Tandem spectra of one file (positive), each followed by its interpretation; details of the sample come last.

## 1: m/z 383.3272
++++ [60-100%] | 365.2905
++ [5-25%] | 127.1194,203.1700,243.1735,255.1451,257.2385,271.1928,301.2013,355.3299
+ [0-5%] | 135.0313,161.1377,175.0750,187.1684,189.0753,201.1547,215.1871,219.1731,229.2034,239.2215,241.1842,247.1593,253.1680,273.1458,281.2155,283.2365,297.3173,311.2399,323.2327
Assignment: The ion is C27H43O+. This scan alone may not settle the call. Much of the strong signal is not assigned to this ion. Eluted at 24.7 min.

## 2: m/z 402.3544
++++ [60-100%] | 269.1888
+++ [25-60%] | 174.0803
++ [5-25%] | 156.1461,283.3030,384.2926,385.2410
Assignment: The ion is C23H48NO4+. This scan alone may not settle the call. Much of the strong signal is not assigned to this ion. Eluted at 27.2 min.

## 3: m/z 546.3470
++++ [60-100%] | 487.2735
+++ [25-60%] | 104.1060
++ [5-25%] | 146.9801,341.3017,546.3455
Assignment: Losses from the precursor: C3H9N to 487.2735. Likely the lipid LPC 18:0 (C26H54NO7P, [M+Na]+). Estimated probability 0.83. Eluted at 24.2 min.

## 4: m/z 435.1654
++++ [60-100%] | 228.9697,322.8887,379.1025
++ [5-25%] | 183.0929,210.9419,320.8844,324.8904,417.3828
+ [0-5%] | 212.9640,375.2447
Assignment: Losses from the precursor: C4H8 to 379.1025. Ion formula probably C19H33O7P2+. This scan alone may not settle the call. Eluted at 25.8 min.

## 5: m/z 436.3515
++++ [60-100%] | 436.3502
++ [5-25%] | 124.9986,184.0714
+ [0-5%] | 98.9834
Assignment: Peaks explained: 184.0714 C5H15NO4P+, 124.9986 C2H6O4P+. Likely formula C23H50NO4P ([M+H]+, ion C23H51NO4P+). Estimated probability 0.82. Eluted at 26.8 min.
Possible structures (probability): 2-[hydroxy(octadecoxy)phosphoryl]oxyethyl-trimethylazanium, CCCCCCCCCCCCCCCCCCOP(=O)([O-])OCC[N+](C)(C)C as [M+H]+: 48% | CCCCCCCCCCCCCCCCC(C)OP(=O)(O)OCC[N+](C)(C)C as [M+H]+: 5% | none of these: 47%

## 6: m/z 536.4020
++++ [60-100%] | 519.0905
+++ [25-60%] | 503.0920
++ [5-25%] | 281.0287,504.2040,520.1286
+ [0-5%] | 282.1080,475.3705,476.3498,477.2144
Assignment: The ion is C28H59NO6P+. This scan alone may not settle the call. Much of the strong signal is not assigned to this ion. Eluted at 27.5 min.

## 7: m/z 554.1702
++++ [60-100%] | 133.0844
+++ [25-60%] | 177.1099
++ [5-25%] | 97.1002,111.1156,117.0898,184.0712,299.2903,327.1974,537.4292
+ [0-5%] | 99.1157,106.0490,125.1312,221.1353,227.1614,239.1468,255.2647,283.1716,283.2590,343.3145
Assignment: Fragments with one fitting formula: 133.0844 C6H13O3+, 117.0898 C6H13O2+, 111.1156 C8H15+, 97.1002 C7H13+. Often a marker: 133.0844 (polyethylene glycol unit); isomers are possible. Eluted at 25.5 min.

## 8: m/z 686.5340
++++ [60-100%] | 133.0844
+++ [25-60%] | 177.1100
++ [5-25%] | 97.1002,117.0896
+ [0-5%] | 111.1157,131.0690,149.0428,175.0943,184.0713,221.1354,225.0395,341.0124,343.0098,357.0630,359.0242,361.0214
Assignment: Peaks explained: 177.1100 C8H17O4+, 133.0844 C6H13O3+, 117.0896 C6H13O2+. [M+NH4]+ of C35H72O11; a weak lead is CCCCCCCCCCCCCCCOCCOCCOCCOCCOCCOCCOCCOCCOCCOCCO or something close to it. Likely class: Organooxygen compounds. Estimated probability 0.52. Eluted at 24.4 min.
Possible structures for C35H72O11 [M+NH4]+ (probability): CCCCCCCCCCCCCCCOCCOCCOCCOCCOCCOCCOCCOCCOCCOCCO: 32% | none of these: 68%

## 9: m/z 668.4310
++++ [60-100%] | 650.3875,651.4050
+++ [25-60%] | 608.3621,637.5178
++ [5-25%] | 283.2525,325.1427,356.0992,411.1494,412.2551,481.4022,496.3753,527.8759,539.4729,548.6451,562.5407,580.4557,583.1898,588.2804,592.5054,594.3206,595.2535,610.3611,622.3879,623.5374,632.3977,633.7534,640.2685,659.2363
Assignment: Losses from the precursor: NH3 to 651.4050, C2H6O to 622.3879. Eluted at 25.3 min.

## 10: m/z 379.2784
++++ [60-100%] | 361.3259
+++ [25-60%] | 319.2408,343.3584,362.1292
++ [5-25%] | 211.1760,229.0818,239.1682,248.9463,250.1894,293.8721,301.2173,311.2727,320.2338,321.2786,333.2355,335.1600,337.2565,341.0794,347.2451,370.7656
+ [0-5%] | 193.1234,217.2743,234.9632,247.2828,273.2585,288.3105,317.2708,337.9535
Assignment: Losses from the precursor: C2H6O to 333.2355. Ion formula probably C21H40NaO4+. This ion alone may not settle the call. Much of the strong signal is not assigned to this ion. Eluted at 25.5 min.

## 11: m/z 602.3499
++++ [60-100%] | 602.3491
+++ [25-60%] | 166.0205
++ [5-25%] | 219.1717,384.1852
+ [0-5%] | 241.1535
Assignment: Peaks explained: 384.1852 C19H27N3NaO4+, 219.1717 C15H23O+, 166.0205 C4H5N3NaO3+. [M+Na]+ of C34H49N3O5, probably Cn1c(=O)n(Cc2cc(C(C)(C)C)c(O)c(C(C)(C)C)c2)c(=O)n(Cc2cc(C(C)(C)C)c(O)c(C(C)(C)C)c2)c1=O. Likely class: Benzene and substituted derivatives. Estimated probability 0.77. Eluted at 26.1 min.
Possible structures for C34H49N3O5 [M+Na]+ (probability): Cn1c(=O)n(Cc2cc(C(C)(C)C)c(O)c(C(C)(C)C)c2)c(=O)n(Cc2cc(C(C)(C)C)c(O)c(C(C)(C)C)c2)c1=O: 77% | none of these: 23%

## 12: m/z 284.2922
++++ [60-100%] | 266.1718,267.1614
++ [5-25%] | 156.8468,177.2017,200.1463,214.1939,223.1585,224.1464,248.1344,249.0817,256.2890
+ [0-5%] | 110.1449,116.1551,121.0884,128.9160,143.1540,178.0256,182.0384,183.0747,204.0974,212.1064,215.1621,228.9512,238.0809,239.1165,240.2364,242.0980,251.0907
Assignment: Ion formula probably C18H38NO+. Much of the strong signal is not assigned to this ion. Eluted at 26.6 min.

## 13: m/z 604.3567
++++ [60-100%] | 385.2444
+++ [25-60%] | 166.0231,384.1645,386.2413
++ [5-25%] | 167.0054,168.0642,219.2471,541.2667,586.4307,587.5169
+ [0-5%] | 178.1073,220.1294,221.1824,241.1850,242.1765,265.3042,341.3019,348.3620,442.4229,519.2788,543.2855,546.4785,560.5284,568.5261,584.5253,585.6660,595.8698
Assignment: Fragments with one fitting formula: 168.0642 C8H10NO3+, 166.0231 C6H4N3O3+. Eluted at 26.3 min.

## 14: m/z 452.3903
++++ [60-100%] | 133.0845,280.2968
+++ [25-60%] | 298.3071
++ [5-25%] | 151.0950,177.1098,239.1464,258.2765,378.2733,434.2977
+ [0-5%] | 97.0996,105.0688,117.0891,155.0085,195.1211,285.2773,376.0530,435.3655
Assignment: Ion formula probably C24H54NO6+. Eluted at 24.1 min.

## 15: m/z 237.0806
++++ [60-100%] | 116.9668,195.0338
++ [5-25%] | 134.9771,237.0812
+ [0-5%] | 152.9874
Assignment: Reads as calcium adduct ion (CaC8H21O3S+). Estimated probability 0.93. Eluted at 25.2 min.

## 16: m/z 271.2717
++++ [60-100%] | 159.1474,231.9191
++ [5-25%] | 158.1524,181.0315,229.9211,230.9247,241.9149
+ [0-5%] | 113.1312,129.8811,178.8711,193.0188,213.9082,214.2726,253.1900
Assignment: Fragments with one fitting formula: 159.1474 C8H19N2O+, 158.1524 C9H20NO+. Eluted at 26.0 min.

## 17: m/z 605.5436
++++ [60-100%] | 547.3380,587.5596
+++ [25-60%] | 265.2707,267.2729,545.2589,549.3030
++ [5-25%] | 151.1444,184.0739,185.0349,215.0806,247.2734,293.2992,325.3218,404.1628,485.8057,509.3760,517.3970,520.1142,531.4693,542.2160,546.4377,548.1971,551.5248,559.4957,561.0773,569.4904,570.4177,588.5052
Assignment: The ion is C39H73O4+. This scan alone may not settle the call. Much of the strong signal is not assigned to this ion. Eluted at 26.0 min.

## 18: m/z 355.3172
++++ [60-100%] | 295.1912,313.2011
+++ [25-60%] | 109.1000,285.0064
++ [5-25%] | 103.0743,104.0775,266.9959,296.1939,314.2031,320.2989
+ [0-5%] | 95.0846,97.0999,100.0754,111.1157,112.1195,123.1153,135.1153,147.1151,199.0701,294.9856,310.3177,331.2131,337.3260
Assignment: Fragments with one fitting formula: 109.1000 C8H13+, 103.0743 C5H11O2+. Eluted at 24.8 min.

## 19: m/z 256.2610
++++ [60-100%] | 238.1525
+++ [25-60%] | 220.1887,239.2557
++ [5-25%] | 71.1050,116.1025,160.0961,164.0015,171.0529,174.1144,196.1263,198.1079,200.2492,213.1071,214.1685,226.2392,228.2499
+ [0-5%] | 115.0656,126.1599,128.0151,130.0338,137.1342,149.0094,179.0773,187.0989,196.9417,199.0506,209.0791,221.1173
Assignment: Ion formula probably C16H34NO+. Much of the strong signal is not assigned to this ion. Eluted at 24.9 min.

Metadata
Species: Homo sapiens
Mass spectrometer: LTQ Orbitrap Velos
Method: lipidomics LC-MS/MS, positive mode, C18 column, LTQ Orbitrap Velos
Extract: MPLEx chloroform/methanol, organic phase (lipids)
Material: cultured lung cells, lipid extract
Treatment: pandemic H1N1 influenza virus (Cal04)
Strain: Calu-3
Time: 12 h
Title: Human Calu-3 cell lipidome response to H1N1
